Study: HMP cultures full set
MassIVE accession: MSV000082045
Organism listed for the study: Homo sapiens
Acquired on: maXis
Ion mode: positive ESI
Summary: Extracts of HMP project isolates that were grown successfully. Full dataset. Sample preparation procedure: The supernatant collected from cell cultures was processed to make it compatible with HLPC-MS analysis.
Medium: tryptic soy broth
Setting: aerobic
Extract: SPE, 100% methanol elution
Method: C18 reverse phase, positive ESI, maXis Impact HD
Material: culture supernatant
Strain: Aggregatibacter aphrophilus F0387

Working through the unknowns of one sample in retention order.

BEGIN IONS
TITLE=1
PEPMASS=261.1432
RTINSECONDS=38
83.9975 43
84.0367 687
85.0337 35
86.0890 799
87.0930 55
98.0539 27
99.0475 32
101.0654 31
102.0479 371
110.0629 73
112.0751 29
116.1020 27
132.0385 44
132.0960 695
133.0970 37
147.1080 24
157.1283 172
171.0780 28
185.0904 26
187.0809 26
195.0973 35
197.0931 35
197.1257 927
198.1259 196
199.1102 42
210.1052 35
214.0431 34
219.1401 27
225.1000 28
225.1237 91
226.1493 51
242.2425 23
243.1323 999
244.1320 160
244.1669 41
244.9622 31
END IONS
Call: Ion formula C11H21N2O5+; adduct and structure open. This scan alone may not settle the call. Much of the strong signal is not assigned to this ion.

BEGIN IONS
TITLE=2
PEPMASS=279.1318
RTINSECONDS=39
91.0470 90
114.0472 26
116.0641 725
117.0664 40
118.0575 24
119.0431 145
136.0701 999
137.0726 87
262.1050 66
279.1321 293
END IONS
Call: Ion formula probably C14H19N2O4+. This scan alone may not settle the call. Much of the strong signal is not assigned to this ion.

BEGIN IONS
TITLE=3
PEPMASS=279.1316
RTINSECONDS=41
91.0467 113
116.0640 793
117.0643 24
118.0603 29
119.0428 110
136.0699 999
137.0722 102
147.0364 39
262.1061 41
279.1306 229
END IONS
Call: Ion formula probably C14H19N2O4+. This scan alone may not settle the call. Much of the strong signal is not assigned to this ion.

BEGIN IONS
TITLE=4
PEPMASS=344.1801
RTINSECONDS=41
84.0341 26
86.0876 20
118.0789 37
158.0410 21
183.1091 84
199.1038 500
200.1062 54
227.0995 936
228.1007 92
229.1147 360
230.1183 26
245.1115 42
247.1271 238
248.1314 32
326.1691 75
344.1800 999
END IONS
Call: Ion formula probably C15H26N3O6+. This scan alone may not settle the call.

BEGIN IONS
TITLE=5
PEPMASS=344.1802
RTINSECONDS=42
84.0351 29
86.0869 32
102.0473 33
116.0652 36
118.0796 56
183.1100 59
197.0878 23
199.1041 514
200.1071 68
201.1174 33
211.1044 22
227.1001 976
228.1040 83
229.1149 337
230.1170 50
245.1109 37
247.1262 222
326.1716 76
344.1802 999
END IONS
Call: Ion formula C15H26N3O6+; adduct and structure open. This scan alone may not settle the call.

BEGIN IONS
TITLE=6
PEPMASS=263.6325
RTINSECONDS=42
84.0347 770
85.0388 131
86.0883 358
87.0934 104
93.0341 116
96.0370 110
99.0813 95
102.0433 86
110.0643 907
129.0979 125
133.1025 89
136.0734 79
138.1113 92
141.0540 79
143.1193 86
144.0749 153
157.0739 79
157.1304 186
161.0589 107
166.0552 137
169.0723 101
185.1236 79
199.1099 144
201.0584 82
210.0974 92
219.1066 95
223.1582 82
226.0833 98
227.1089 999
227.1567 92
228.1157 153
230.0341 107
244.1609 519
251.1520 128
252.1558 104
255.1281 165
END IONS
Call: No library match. Formula: undetermined.

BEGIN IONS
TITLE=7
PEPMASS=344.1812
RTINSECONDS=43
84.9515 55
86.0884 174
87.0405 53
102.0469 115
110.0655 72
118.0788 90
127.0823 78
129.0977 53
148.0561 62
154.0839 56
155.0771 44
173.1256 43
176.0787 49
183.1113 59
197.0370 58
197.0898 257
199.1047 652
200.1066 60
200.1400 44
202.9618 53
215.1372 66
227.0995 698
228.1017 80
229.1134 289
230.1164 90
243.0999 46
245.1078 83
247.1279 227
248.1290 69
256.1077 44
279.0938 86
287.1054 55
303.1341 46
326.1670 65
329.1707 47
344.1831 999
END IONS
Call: C15H26N3O6+; most likely C15H25N3O6 as [M+H]+. No structure assigned.

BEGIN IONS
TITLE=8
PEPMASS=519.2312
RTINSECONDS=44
84.0359 161
86.0888 170
102.0481 386
103.0534 21
129.0626 27
130.0440 156
148.0565 294
152.1028 26
170.1123 43
197.1252 268 C5H17N4O4+
198.1286 38
213.0844 59
215.1364 521
216.1409 42
225.1224 356 C11H17N2O3+
226.1224 36
241.0805 274 C10H13N2O5+
242.0819 28
243.1320 309 C11H19N2O4+
244.1332 43
259.0903 999 C10H15N2O6+
260.0945 109
277.1015 608 C10H17N2O7+
278.1033 96
302.1336 60 C12H20N3O6+
303.1386 55 C9H23N2O9+
326.1724 88
327.1743 22
354.1646 282 C16H24N3O6+ (C5H11NO5 lost)
355.1678 47
372.1762 239 C16H26N3O7+ (C5H9NO4 lost)
373.1836 71
390.1848 40
483.2140 51
501.2193 92 C21H33N4O10+ (H2O lost)
519.2264 285 precursor
END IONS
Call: C21H35N4O11+; most likely C21H34N4O11 as [M+H]+. No structure assigned. Class: Polypeptides. This scan alone may not settle the call. Confidence 0.92.

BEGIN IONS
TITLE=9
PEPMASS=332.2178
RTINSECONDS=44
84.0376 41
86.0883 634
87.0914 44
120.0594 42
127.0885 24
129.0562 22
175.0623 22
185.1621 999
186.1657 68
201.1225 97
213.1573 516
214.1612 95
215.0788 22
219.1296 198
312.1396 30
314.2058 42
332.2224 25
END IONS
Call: Ion formula C15H30N3O5+; adduct and structure open. This scan alone may not settle the call.

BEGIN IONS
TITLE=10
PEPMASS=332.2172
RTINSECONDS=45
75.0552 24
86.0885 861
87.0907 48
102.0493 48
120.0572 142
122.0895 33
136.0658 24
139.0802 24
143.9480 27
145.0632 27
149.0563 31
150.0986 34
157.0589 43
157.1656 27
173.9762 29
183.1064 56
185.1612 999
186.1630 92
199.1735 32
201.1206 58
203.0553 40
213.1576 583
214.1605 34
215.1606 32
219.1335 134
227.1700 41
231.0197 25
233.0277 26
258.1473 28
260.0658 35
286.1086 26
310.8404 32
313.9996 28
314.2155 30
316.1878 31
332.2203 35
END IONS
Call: C15H30N3O5+; most likely C15H29N3O5 as [M+H]+. No structure assigned.

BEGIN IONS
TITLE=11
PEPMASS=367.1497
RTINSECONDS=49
117.0525 67
118.0578 183
120.0731 108
130.0595 256
132.0741 68
142.0601 56
144.0757 382
146.0552 509
156.0762 144
157.0735 48
167.0691 50 C9H11O3+
168.0765 104 C9H12O3+•
170.0559 136 C8H10O4+•
183.0884 47
184.0668 60
188.0671 452
189.0707 54
203.0892 50 C9H15O5+ (C8H8N2O2 lost)
205.0901 66
218.0611 100 C15H8NO+ (C2H15NO6 lost)
229.0952 520 C13H13N2O2+ (C4H10O5 lost)
230.0883 77
247.1006 69
251.1487 96
258.1116 161 C15H16NO3+ (C2H7NO4 lost)
271.1083 55 C15H15N2O3+ (C2H8O4 lost)
276.1227 286 C15H18NO4+ (C2H5NO3 lost)
296.0883 82
303.1319 94 C16H19N2O4+ (CH2O2 + H2O lost)
314.1024 77 C17H16NO5+ (2 H2O + NH3 lost)
331.1246 166
332.1136 306 C17H18NO6+ (H2O + NH3 lost)
333.1185 64
349.1383 999 C17H21N2O6+ (H2O lost)
350.1429 185
367.1495 126 precursor
END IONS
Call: Likely 1-beta-D-Glucopyranosyl-L-tryptophan, NC(Cc1cn(C2OC(CO)C(O)C(O)C2O)c2ccccc12)C(=O)O or a close isomer (C17H22N2O7, [M+H]+). Confidence 0.74.
Ranked candidates for C17H22N2O7 [M+H]+: 1-beta-D-Glucopyranosyl-L-tryptophan, NC(Cc1cn(C2OC(CO)C(O)C(O)C2O)c2ccccc12)C(=O)O, p=0.19; Tryptophan 2-C-mannoside, NC(Cc1c(C2OC(CO)C(O)C(O)C2O)[nH]c2ccccc12)C(=O)O, p=0.11; something else, p=0.70

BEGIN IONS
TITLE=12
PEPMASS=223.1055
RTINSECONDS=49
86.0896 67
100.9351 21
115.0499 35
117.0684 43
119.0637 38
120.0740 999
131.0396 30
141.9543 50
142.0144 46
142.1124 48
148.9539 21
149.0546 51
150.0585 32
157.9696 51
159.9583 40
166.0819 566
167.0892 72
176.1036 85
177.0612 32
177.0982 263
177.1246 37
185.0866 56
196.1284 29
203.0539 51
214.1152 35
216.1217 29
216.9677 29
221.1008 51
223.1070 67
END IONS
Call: Ion formula probably C9H16N2NaO3+. Another ion of the same compound would help confirm this. Much of the strong signal is not assigned to this ion.

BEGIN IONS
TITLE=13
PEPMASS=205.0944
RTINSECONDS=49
115.0482 30
117.0517 23
118.0588 131
130.0598 25
132.0755 57 C4H10N3O2+ (C2H3NO2 lost)
142.0599 31
143.0677 50
144.0755 85 C5H10N3O2+ (CH3NO2 lost)
146.0551 287 C4H8N3O3+ (C2H5NO lost)
159.0870 67 C5H11N4O2+ (CH2O2 lost)
170.0561 38
188.0673 999 C6H10N3O4+ (NH3 lost)
189.0703 103
205.0945 48 precursor
END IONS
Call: Ion formula probably C6H13N4O4+. May be an in-source fragment. Confidence 0.73.

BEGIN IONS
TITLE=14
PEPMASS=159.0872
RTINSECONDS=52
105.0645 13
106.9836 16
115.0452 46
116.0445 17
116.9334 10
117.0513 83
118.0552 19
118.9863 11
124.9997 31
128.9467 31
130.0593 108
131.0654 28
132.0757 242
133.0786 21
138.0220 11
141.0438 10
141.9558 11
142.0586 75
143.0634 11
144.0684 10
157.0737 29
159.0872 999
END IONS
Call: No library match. Formula: undetermined. Neutral losses: HCN to 132.0757. Fragments with one fitting formula: 105.0645 C3H9N2O2+.

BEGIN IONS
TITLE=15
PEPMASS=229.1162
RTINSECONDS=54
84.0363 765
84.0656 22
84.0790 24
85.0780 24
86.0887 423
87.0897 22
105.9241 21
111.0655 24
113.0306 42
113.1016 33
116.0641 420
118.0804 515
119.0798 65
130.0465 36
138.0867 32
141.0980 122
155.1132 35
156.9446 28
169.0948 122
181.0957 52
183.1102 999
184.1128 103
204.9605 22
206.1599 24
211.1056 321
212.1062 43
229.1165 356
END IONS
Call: Ion formula C10H17N2O4+; adduct and structure open. This scan alone may not settle the call. Much of the strong signal is not assigned to this ion.
